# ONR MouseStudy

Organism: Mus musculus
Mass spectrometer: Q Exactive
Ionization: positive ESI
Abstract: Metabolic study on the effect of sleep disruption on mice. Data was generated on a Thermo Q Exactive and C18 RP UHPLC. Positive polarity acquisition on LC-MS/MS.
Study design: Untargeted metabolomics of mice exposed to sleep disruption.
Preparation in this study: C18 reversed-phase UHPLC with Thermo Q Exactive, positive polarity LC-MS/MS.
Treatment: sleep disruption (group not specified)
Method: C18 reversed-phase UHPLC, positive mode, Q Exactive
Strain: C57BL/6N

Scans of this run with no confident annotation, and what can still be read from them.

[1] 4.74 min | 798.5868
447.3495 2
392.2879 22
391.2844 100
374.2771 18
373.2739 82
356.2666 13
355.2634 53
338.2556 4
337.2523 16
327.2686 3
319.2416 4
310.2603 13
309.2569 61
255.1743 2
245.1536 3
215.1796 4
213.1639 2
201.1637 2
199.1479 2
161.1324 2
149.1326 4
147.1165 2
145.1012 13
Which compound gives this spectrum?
[2M+NH4]+ of C24H38O4; probably 12-Ketolithocholic acid, CC(CCC(=O)O)C1CCC2C3CCC4CC(O)CCC4(C)C3CC(=O)C12C or a near isomer. Another ion of the same compound would help confirm this.
Peak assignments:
145.1012 C11H13+
149.1326 C11H17+
215.1796 C16H23+
309.2569 C23H33+
319.2416 C24H31+
337.2523 C24H33O+
355.2634 C24H35O2+
373.2739 C24H37O3+
391.2844 C24H39O4+

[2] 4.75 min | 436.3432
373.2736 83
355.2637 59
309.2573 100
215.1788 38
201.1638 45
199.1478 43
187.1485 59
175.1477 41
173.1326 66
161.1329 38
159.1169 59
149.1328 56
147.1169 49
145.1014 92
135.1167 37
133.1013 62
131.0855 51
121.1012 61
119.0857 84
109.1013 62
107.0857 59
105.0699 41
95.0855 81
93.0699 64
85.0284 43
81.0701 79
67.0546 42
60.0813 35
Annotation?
The ion is C26H46NO4+. A better scan would help confirm this.
Peak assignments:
67.0546 C5H7+
81.0701 C6H9+
85.0284 C4H5O2+
93.0699 C7H9+
95.0855 C7H11+
105.0699 C8H9+
107.0857 C8H11+
109.1013 C8H13+
119.0857 C9H11+
131.0855 C10H11+
135.1167 C10H15+
145.1014 C11H13+
147.1169 C11H15+
149.1328 C11H17+
159.1169 C12H15+
161.1329 C12H17+
173.1326 C13H17+
175.1477 C13H19+
187.1485 C14H19+
199.1478 C15H19+
201.1638 C15H21+
215.1788 C16H23+
309.2573 C23H33+
355.2637 C24H35O2+ loss of C2H11NO2
373.2736 C24H37O3+ loss of C2H9NO

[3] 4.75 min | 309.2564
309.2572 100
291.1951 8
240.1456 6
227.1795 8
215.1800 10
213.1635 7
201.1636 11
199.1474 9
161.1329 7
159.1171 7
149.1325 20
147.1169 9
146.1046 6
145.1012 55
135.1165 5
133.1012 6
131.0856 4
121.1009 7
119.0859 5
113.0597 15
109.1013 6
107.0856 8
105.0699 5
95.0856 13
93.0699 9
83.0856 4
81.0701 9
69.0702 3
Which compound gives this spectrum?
Ion formula probably C23H33+. May be an in-source fragment.
Peak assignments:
69.0702 C5H9+
81.0701 C6H9+
83.0856 C6H11+
93.0699 C7H9+
95.0856 C7H11+
105.0699 C8H9+
107.0856 C8H11+
109.1013 C8H13+
119.0859 C9H11+
131.0856 C10H11+
135.1165 C10H15+
145.1012 C11H13+
147.1169 C11H15+
149.1325 C11H17+
159.1171 C12H15+
161.1329 C12H17+
199.1474 C15H19+
201.1636 C15H21+
213.1635 C16H21+ loss of C7H12
215.1800 C16H23+ loss of C7H10
227.1795 C17H23+ loss of C6H10
309.2572 C23H33+ (precursor)

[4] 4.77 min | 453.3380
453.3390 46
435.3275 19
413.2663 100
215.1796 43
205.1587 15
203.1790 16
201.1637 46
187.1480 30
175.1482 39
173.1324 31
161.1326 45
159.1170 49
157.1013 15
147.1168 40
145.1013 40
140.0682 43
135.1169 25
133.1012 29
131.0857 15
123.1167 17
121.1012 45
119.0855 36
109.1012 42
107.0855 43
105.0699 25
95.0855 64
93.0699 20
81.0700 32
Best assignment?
The ion is C30H45O3+.
Peak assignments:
81.0700 C6H9+
93.0699 C7H9+
95.0855 C7H11+
105.0699 C8H9+
107.0855 C8H11+
109.1012 C8H13+
119.0855 C9H11+
123.1167 C9H15+
131.0857 C10H11+
135.1169 C10H15+
145.1013 C11H13+
147.1168 C11H15+
157.1013 C12H13+
159.1170 C12H15+
161.1326 C12H17+
173.1324 C13H17+
175.1482 C13H19+
187.1480 C14H19+
201.1637 C15H21+
203.1790 C15H23+
205.1587 C14H21O+
215.1796 C16H23+
435.3275 C30H43O2+ loss of H2O
453.3390 C30H45O3+ (precursor)

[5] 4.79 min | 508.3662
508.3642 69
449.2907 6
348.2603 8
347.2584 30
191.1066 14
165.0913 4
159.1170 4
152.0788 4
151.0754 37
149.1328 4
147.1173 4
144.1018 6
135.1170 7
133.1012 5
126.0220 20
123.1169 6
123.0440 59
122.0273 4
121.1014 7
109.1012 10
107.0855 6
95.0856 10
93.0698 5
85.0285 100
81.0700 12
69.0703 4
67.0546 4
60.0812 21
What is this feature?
Likely formula C29H49NO6 ([M+H]+, ion C29H50NO6+).
Peak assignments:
60.0812 C3H10N+
67.0546 C5H7+
69.0703 C5H9+
81.0700 C6H9+
85.0285 C4H5O2+
93.0698 C7H9+
95.0856 C7H11+
107.0855 C8H11+
109.1012 C8H13+
123.0440 C7H7O2+
123.1169 C9H15+
135.1170 C10H15+
144.1018 C7H14NO2+
151.0754 C9H11O2+
159.1170 C12H15+
165.0913 C10H13O2+
191.1066 C12H15O2+
347.2584 C22H35O3+
449.2907 C26H41O6+ loss of C3H9N
508.3642 C29H50NO6+ (precursor)
Candidates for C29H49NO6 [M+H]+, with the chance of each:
C[N+](C)(C)CC(CC(=O)[O-])OC(=O)CCCCCCCCCCCCCCCc1cc(O)cc(O)c1 (in silico), p=11%
none of these, p=89%

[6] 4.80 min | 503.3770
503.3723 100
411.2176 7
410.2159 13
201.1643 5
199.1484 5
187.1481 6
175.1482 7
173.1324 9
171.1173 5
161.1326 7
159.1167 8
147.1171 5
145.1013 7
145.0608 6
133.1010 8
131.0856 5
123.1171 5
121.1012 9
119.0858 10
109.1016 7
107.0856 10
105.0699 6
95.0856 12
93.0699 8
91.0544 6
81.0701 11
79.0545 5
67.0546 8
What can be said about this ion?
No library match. No confident formula. Fragments with one fitting formula: 173.1324 C13H17+, 171.1173 C13H15+, 161.1326 C12H17+, 159.1167 C12H15+, 147.1171 C11H15+, 145.1013 C11H13+, 131.0856 C10H11+, 123.1171 C9H15+, 119.0858 C9H11+, 109.1016 C8H13+, 107.0856 C8H11+, 105.0699 C8H9+, 95.0856 C7H11+, 93.0699 C7H9+, 91.0544 C7H7+, 81.0701 C6H9+, 79.0545 C6H7+, 67.0546 C5H7+.

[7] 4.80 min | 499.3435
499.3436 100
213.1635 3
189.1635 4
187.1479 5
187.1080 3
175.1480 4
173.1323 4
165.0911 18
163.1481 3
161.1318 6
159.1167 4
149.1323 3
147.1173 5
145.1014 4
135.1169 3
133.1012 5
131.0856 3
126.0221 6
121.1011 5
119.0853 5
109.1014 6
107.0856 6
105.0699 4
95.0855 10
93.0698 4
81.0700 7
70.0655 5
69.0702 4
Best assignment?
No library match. No confident formula. Fragments with one fitting formula: 173.1323 C13H17+, 163.1481 C12H19+, 159.1167 C12H15+, 149.1323 C11H17+, 147.1173 C11H15+, 145.1014 C11H13+, 135.1169 C10H15+, 131.0856 C10H11+, 119.0853 C9H11+, 109.1014 C8H13+, 107.0856 C8H11+, 105.0699 C8H9+, 95.0855 C7H11+, 93.0698 C7H9+, 81.0700 C6H9+, 70.0655 C4H8N+, 69.0702 C5H9+.

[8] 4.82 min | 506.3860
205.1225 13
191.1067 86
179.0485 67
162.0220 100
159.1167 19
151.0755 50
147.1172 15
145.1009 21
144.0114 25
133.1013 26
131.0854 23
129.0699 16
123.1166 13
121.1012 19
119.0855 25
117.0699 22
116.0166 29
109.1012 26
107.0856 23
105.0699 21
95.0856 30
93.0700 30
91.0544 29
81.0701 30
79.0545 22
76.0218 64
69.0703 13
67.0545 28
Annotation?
Ion formula probably C30H52NO5+. A better scan would help confirm this.
Peak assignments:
67.0545 C5H7+
69.0703 C5H9+
79.0545 C6H7+
81.0701 C6H9+
91.0544 C7H7+
93.0700 C7H9+
95.0856 C7H11+
105.0699 C8H9+
107.0856 C8H11+
109.1012 C8H13+
117.0699 C9H9+
119.0855 C9H11+
123.1166 C9H15+
129.0699 C10H9+
131.0854 C10H11+
145.1009 C11H13+
147.1172 C11H15+
151.0755 C9H11O2+
159.1167 C12H15+
179.0485 C13H7O+
191.1067 C12H15O2+
205.1225 C13H17O2+

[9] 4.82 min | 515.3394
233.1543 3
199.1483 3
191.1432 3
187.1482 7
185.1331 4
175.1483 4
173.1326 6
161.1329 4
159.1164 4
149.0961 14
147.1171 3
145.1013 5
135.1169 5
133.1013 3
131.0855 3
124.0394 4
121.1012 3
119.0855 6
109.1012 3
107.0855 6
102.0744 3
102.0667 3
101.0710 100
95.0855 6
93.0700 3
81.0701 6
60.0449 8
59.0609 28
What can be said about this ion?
The ion is C31H47O6+. A better scan would help confirm this. Much of the strong signal is not assigned to this ion.

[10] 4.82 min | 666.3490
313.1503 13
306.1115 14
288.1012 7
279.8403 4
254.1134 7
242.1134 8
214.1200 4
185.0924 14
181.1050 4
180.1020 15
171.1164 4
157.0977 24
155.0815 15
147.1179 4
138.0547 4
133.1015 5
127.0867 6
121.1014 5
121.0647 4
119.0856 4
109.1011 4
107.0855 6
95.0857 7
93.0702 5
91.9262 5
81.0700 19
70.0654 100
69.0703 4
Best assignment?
Ion formula probably C32H52N5O8S+.
Peak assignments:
69.0703 C5H9+
70.0654 C4H8N+
81.0700 C6H9+
93.0702 C7H9+
95.0857 C7H11+
107.0855 C8H11+
109.1011 C8H13+
119.0856 C9H11+
127.0867 C6H11N2O+
138.0547 C7H8NO2+
155.0815 C7H11N2O2+
157.0977 C7H13N2O2+
180.1020 C10H14NO2+
185.0924 C8H13N2O3+
242.1134 C10H16N3O4+
254.1134 C11H16N3O4+

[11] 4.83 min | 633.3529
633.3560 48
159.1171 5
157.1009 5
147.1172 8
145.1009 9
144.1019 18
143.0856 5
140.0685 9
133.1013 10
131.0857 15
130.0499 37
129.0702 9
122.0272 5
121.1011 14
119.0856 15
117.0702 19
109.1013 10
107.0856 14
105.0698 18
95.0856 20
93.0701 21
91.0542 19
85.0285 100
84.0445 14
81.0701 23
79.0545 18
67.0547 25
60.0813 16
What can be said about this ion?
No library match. No confident formula. Fragments with one fitting formula: 157.1009 C12H13+, 147.1172 C11H15+, 145.1009 C11H13+, 131.0857 C10H11+, 130.0499 C5H8NO3+, 129.0702 C10H9+, 119.0856 C9H11+, 117.0702 C9H9+, 109.1013 C8H13+, 107.0856 C8H11+, 105.0698 C8H9+, 95.0856 C7H11+, 93.0701 C7H9+, 91.0542 C7H7+, 85.0285 C4H5O2+, 84.0445 C4H6NO+, 81.0701 C6H9+, 79.0545 C6H7+, 67.0547 C5H7+, 60.0813 C3H10N+.

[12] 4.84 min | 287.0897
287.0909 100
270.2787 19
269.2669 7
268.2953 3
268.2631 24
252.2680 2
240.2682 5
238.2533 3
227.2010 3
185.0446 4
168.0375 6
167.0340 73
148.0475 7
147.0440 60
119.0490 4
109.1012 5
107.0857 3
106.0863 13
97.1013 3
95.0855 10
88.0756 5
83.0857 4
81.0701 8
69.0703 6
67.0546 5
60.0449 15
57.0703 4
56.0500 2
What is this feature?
Ion formula probably C16H15O5+. Likely class: Flavonoids.
Peak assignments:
57.0703 C4H9+
67.0546 C5H7+
69.0703 C5H9+
81.0701 C6H9+
107.0857 C8H11+
119.0490 C8H7O+
147.0440 C9H7O2+
167.0340 C8H7O4+
185.0446 C8H9O5+
287.0909 C16H15O5+ (precursor)
Candidates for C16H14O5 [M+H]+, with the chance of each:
Sakuranetin, COc1cc(O)c2c(c1)OC(c1ccc(O)cc1)CC2=O, p=7%
COc1cc(O)cc2c1C(=O)CC(c1ccc(O)cc1)O2, p=4%
Poriol, Cc1c(O)cc2c(c1O)C(=O)CC(c1ccc(O)cc1)O2, p=3%
none of these, p=86%

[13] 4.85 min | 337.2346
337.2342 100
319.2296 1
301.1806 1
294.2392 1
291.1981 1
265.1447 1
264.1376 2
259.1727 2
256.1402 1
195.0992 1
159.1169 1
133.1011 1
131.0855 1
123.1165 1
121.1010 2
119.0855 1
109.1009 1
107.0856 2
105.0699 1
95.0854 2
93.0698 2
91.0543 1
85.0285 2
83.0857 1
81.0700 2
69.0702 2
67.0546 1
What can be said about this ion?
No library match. No confident formula. Fragments with one fitting formula: 131.0855 C10H11+, 123.1165 C9H15+, 119.0855 C9H11+, 109.1009 C8H13+, 107.0856 C8H11+, 105.0699 C8H9+, 95.0854 C7H11+, 93.0698 C7H9+, 91.0543 C7H7+, 85.0285 C4H5O2+, 83.0857 C6H11+, 81.0700 C6H9+, 69.0702 C5H9+, 67.0546 C5H7+.

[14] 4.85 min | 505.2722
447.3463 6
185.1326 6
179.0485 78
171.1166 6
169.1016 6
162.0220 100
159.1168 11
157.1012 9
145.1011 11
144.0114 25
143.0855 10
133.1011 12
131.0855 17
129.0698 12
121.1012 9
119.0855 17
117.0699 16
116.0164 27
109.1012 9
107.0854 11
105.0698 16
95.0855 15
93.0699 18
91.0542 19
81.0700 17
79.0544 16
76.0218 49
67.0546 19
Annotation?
Ion formula probably C27H41N2O5S+.
Peak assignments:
67.0546 C5H7+
76.0218 C2H6NS+
79.0544 C6H7+
81.0700 C6H9+
91.0542 C7H7+
93.0699 C7H9+
95.0855 C7H11+
105.0698 C8H9+
107.0854 C8H11+
109.1012 C8H13+
116.0164 C4H6NOS+
117.0699 C9H9+
119.0855 C9H11+
129.0698 C10H9+
131.0855 C10H11+
143.0855 C11H11+
144.0114 C5H6NO2S+
145.1011 C11H13+
157.1012 C12H13+
159.1168 C12H15+
162.0220 C5H8NO3S+
169.1016 C13H13+
171.1166 C13H15+
185.1326 C14H17+

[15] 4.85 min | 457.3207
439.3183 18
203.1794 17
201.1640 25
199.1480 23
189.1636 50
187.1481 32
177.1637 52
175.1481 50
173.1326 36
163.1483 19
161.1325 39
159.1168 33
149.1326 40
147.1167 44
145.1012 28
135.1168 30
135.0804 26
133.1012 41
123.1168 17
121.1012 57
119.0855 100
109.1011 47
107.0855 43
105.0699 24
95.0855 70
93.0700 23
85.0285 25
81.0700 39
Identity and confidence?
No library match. Ranked ion formulas (unconfirmed): C31H41N2O+, score 0.35. Fragments with one fitting formula: 173.1326 C13H17+, 163.1483 C12H19+, 161.1325 C12H17+, 159.1168 C12H15+, 149.1326 C11H17+, 147.1167 C11H15+, 145.1012 C11H13+, 135.1168 C10H15+, 123.1168 C9H15+, 119.0855 C9H11+, 109.1011 C8H13+, 107.0855 C8H11+, 105.0699 C8H9+, 95.0855 C7H11+, 93.0700 C7H9+, 85.0285 C4H5O2+, 81.0700 C6H9+.

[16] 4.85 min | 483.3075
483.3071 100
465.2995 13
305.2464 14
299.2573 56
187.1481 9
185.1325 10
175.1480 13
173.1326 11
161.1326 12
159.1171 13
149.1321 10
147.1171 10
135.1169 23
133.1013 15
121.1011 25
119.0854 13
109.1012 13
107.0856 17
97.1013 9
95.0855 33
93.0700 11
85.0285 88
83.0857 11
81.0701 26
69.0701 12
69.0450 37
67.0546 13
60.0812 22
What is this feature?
Ion formula probably C28H44NaO5+. Another ion of the same compound would help confirm this.
Peak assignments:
67.0546 C5H7+
69.0701 C5H9+
81.0701 C6H9+
83.0857 C6H11+
85.0285 C4H5O2+
93.0700 C7H9+
95.0855 C7H11+
97.1013 C7H13+
107.0856 C8H11+
109.1012 C8H13+
119.0854 C9H11+
135.1169 C10H15+
147.1171 C11H15+
149.1321 C11H17+
159.1171 C12H15+
161.1326 C12H17+
173.1326 C13H17+
175.1480 C13H19+
185.1325 C14H17+
187.1481 C14H19+
299.2573 C18H35O3+
465.2995 C28H42NaO4+ loss of H2O
483.3071 C28H44NaO5+ (precursor)

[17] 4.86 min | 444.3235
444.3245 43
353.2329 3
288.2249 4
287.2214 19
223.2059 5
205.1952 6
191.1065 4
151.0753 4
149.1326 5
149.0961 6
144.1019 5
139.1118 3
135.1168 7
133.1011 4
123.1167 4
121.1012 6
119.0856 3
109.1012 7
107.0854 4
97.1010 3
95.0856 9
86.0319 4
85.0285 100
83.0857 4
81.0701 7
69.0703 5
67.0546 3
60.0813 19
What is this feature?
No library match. Ranked ion formulas (unconfirmed): C24H47NO4P+, score 0.22. Fragments with one fitting formula: 135.1168 C10H15+, 109.1012 C8H13+, 95.0856 C7H11+, 85.0285 C4H5O2+, 81.0701 C6H9+, 60.0813 C3H10N+.

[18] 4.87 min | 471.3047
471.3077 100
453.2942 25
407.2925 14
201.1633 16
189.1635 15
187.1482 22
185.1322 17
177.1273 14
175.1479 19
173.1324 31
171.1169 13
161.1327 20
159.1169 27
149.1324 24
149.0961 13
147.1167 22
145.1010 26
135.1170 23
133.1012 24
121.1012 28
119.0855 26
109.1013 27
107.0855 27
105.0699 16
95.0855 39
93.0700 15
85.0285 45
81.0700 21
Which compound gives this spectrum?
Likely formula C27H44O5 ([M+Na]+, ion C27H44NaO5+). Another ion of the same compound would help confirm this.
Peak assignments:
81.0700 C6H9+
85.0285 C4H5O2+
93.0700 C7H9+
95.0855 C7H11+
105.0699 C8H9+
107.0855 C8H11+
109.1013 C8H13+
119.0855 C9H11+
135.1170 C10H15+
145.1010 C11H13+
147.1167 C11H15+
149.0961 C10H13O+
149.1324 C11H17+
159.1169 C12H15+
161.1327 C12H17+
171.1169 C13H15+
173.1324 C13H17+
175.1479 C13H19+
177.1273 C12H17O+
185.1322 C14H17+
187.1482 C14H19+
189.1635 C14H21+
201.1633 C15H21+
407.2925 C26H40NaO2+ loss of CH2O2 + H2O
471.3077 C27H44NaO5+ (precursor)

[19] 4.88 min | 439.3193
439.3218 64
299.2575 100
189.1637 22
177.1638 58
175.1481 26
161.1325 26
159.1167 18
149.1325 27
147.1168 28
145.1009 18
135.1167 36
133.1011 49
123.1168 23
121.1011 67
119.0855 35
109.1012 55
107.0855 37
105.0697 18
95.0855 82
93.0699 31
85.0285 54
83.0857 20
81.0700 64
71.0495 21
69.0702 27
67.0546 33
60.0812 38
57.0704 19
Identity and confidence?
Ion formula probably C29H43O3+.
Peak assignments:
57.0704 C4H9+
67.0546 C5H7+
69.0702 C5H9+
71.0495 C4H7O+
81.0700 C6H9+
83.0857 C6H11+
85.0285 C4H5O2+
93.0699 C7H9+
95.0855 C7H11+
105.0697 C8H9+
107.0855 C8H11+
109.1012 C8H13+
119.0855 C9H11+
123.1168 C9H15+
135.1167 C10H15+
145.1009 C11H13+
147.1168 C11H15+
149.1325 C11H17+
159.1167 C12H15+
161.1325 C12H17+
175.1481 C13H19+
177.1638 C13H21+
189.1637 C14H21+
299.2575 C18H35O3+
439.3218 C29H43O3+ (precursor)
